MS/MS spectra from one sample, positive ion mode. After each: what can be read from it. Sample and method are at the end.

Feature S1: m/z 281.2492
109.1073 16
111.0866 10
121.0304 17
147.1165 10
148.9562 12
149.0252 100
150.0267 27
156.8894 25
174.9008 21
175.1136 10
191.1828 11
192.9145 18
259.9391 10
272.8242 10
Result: Tentative composition C18H33O2+. A better scan would help confirm this. Some main peaks are unassigned, so the spectrum may be mixed. RT = 436 s

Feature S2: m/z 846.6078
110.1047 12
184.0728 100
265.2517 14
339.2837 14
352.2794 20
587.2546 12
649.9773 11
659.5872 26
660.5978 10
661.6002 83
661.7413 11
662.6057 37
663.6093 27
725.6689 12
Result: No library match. Formula: undetermined. RT = 659 s

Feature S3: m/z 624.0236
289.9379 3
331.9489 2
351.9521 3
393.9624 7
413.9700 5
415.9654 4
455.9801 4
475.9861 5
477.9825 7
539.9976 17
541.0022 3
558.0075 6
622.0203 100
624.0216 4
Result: Reads as inorganic or metal-containing ion. RT = 755 s

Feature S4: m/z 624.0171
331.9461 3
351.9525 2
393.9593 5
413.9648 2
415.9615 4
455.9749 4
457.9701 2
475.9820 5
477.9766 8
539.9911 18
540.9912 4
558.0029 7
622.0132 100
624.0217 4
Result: Reads as inorganic or metal-containing ion. RT = 687 s

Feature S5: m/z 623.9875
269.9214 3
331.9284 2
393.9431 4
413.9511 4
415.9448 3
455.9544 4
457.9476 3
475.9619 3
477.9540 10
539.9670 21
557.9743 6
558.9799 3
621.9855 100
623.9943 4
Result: Reads as inorganic or metal-containing ion. RT = 792 s

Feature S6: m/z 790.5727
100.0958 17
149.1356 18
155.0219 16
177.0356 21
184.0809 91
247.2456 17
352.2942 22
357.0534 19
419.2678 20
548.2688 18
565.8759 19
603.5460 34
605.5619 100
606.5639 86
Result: Tentative composition C46H81NO7P+. A better scan would help confirm this. RT = 632 s

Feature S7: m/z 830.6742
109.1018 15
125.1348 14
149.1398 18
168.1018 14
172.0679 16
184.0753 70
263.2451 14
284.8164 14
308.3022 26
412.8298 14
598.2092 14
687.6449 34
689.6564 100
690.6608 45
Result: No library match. Formula: undetermined. Losses from the precursor: C2H8NO4P to 689.6564. Low-mass fragments fit 149.1398 C5H17N4O+, 109.1018 C8H13+. RT = 713 s

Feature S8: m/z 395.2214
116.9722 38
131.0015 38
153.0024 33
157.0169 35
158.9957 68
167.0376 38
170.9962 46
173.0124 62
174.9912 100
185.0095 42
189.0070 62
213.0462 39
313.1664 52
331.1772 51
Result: Reads as metal adduct ion. A better scan would help confirm this. RT = 548 s

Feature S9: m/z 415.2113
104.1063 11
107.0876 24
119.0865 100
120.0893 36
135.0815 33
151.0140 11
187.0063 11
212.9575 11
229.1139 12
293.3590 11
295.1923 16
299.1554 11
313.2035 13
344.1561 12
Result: Likely formula C24H30O6 ([M+H]+, ion C24H31O6+). RT = 299 s

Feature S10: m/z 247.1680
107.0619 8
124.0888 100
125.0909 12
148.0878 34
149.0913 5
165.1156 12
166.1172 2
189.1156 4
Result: Tentative composition C16H23O2+. A better scan would help confirm this. RT = 976 s

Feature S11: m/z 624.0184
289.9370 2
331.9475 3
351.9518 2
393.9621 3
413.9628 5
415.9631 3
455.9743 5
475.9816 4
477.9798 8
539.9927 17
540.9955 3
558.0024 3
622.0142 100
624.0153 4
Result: Reads as inorganic or metal-containing ion. RT = 754 s

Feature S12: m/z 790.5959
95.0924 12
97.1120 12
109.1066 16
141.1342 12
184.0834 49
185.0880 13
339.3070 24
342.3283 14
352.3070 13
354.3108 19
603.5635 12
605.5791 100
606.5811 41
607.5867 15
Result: Tentatively the lipid PS O-37:1 (C43H84NO9P, [M+H]+). A better scan would help confirm this. RT = 731 s

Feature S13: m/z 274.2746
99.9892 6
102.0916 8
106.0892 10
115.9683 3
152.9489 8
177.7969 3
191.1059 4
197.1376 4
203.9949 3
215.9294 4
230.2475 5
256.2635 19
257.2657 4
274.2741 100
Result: Tentative composition C16H36NO2+. RT = 251 s

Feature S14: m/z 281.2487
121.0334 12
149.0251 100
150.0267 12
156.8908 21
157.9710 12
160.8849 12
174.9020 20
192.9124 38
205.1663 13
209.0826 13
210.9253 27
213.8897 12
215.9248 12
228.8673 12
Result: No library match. Formula: undetermined. RT = 458 s

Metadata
Acquired on: maXis
Sample: method: organic extract, maXis; run type: blank
Study: Human dataset
Tags: Human, Gastrointestinal tract
MassIVE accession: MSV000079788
